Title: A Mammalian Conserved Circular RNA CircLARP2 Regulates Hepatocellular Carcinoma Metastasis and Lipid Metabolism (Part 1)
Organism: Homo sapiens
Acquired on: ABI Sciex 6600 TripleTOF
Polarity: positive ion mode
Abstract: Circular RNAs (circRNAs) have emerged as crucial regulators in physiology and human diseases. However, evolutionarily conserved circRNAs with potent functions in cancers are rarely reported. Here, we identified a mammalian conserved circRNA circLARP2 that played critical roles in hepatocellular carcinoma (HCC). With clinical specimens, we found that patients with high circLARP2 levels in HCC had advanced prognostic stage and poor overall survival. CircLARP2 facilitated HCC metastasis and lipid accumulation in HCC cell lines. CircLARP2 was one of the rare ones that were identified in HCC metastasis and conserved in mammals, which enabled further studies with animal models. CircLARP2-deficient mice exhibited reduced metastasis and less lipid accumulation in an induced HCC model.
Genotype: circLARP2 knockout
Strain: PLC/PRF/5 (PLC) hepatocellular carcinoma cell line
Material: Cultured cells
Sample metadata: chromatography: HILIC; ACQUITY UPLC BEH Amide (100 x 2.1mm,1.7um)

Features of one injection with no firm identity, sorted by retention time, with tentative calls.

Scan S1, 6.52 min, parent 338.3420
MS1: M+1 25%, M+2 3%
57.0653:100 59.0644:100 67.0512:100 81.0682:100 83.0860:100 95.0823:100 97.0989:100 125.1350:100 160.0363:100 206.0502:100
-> Best ion formula, uncertain: C22H44NO+. Some main peaks are unassigned, so the spectrum may be mixed.

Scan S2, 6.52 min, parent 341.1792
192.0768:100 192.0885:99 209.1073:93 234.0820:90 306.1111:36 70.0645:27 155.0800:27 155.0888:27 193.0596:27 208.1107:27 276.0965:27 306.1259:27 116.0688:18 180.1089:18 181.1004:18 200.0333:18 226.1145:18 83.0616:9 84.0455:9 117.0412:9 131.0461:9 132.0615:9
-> Small ions: 84.0455 C4H6NO+, 70.0645 C4H8N+. The spectrum may be mixed.

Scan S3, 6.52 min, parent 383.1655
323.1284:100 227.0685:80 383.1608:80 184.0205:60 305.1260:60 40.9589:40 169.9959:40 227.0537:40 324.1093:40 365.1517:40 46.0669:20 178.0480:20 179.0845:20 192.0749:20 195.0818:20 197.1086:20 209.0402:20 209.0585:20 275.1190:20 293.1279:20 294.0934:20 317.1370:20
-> C13H24N6NaO6+; most likely C13H24N6O6 as [M+Na]+. No structure assigned. Another ion of the same compound would help confirm this. Estimated probability 0.87. The spectrum may be mixed.
Assigned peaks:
  178.0480 = C7H9NNaO3+
  184.0205 = C5H7NNaO5+
  365.1517 = C13H22N6NaO5+ (H2O lost)
  383.1608 = C13H24N6NaO6+ (precursor)

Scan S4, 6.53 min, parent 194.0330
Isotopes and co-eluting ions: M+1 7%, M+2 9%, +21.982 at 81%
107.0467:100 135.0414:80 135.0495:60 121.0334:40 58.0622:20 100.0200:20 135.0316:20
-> Best ion formula, uncertain: C6H9KN3O2+. Another ion of the same compound would help confirm this.

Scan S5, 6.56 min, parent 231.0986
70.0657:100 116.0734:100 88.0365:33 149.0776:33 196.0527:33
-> Best ion formula, uncertain: C9H15N2O5+. A better scan would help confirm this.

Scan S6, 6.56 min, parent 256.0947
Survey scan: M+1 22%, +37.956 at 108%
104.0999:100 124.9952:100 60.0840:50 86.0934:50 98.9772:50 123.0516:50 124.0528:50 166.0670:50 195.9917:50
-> Composition C8H19NO6P+; not identified further. A better scan would help confirm this. Some main peaks are unassigned, so the spectrum may be mixed.

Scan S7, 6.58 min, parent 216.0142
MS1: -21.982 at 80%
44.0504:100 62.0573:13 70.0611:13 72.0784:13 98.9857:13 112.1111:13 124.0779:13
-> Not annotated.

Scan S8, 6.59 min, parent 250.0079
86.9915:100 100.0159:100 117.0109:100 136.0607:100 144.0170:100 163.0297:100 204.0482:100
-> Best ion formula, uncertain: C5H10NNaO7P+. Another ion of the same compound would help confirm this. Estimated probability 0.68. The spectrum may be mixed.
Assigned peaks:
  136.0607 = C4H10NO4+

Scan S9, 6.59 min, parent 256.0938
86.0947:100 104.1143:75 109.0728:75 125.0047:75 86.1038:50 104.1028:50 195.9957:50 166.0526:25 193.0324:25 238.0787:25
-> Composition C8H19NO6P+; not identified further. A better scan would help confirm this. Some main peaks are unassigned, so the spectrum may be mixed. The spectrum may be mixed.

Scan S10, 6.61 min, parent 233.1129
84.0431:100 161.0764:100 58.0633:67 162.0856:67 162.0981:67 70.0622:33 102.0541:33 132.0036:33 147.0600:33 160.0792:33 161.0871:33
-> Best ion formula, uncertain: C9H17N2O5+. The spectrum may be mixed.

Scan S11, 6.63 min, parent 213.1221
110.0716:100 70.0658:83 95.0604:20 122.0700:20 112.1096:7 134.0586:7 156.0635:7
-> Small ions: 95.0604 C5H7N2+, 70.0658 C4H8N+. Tentative formulas, best first: C10H17N2O3+ 0.47. The spectrum may be mixed.

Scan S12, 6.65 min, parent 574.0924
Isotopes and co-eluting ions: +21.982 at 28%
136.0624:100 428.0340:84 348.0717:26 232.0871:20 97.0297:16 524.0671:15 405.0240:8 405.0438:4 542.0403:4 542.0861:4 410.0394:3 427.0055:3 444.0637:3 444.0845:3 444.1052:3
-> C16H26N5O14P2+; most likely C16H25N5O14P2 as [M+H]+. No structure assigned. Likely class: Purine nucleotides. Estimated probability 0.96.
Ranked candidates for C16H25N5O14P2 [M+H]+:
  0.17 CC1OC(OP(=O)(O)OP(=O)(O)OCC2OC(n3cnc4c(N)ncnc43)C(O)C2O)C(O)C(O)C1O
  0.04 CC(OP(=O)(OCC1OC(n2cnc3c(N)ncnc32)C(O)C1O)OP(=O)(O)O)C(O)C(O)C(O)C=O
  0.79 none of these

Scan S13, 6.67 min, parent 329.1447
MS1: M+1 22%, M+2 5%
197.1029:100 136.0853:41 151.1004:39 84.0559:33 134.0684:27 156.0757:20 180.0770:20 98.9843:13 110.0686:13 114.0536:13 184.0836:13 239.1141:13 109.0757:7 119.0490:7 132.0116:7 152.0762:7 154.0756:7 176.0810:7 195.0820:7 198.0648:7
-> Precursor loses C5H8O4 to 197.1029. Small ions: 109.0757 C6H9N2+.

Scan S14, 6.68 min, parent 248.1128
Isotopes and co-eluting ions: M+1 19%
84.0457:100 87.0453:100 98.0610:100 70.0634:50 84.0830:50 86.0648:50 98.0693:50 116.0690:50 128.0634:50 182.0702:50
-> Composition C10H18NO6+; not identified further. A better scan would help confirm this.

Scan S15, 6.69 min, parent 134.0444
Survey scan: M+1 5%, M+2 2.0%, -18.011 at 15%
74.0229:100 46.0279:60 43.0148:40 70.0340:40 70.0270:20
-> Likely Aspartic acid, NC(CC(=O)O)C(=O)O (C4H7NO4, [M+H]+). Likely class: Carboxylic acids and derivatives. Estimated probability 0.71.
Assigned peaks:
  46.0279 = CH4NO+ (C3H4O3 lost)
  74.0229 = C2H4NO2+ (C2H4O2 lost)
Ranked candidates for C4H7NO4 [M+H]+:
  0.71 Aspartic acid, NC(CC(=O)O)C(=O)O
  0.29 none of these

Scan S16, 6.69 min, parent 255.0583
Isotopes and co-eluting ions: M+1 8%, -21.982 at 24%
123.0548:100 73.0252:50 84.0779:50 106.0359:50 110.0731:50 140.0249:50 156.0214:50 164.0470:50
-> Best ion formula, uncertain: C8H12N2NaO6+. Another ion of the same compound would help confirm this.

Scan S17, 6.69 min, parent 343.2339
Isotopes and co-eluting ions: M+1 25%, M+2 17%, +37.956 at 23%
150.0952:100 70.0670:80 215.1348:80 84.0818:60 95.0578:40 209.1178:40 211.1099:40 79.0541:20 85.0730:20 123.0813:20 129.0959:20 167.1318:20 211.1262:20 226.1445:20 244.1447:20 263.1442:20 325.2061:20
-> Small ions: 123.0813 C8H11O+, 84.0818 C5H10N+, 79.0541 C6H7+.

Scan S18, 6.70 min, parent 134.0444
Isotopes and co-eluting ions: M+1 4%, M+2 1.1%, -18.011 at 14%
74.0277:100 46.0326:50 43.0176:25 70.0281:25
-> Composition C4H8NO4+; not identified further. A better scan would help confirm this. Some main peaks are unassigned, so the spectrum may be mixed.

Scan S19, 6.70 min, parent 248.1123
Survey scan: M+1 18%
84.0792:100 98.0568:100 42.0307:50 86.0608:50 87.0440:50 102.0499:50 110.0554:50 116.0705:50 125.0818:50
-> Composition C10H18NO6+; not identified further. A better scan would help confirm this.

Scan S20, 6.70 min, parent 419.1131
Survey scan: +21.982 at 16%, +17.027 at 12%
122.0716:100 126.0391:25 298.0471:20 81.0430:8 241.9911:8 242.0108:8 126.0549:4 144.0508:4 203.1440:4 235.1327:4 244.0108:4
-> No annotation.

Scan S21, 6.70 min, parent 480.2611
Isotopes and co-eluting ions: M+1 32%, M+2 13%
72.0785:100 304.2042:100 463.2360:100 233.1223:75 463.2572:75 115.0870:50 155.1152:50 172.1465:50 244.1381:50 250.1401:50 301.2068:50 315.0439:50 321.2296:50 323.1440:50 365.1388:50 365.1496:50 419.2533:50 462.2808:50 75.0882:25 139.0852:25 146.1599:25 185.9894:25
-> Precursor loses NH3 to 463.2360. Small ions: 115.0870 C5H11N2O+.

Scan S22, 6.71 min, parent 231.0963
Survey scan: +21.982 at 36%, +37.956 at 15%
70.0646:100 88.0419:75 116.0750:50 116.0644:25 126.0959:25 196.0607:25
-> Best ion formula, uncertain: C9H15N2O5+. A better scan would help confirm this. Some main peaks are unassigned, so the spectrum may be mixed.
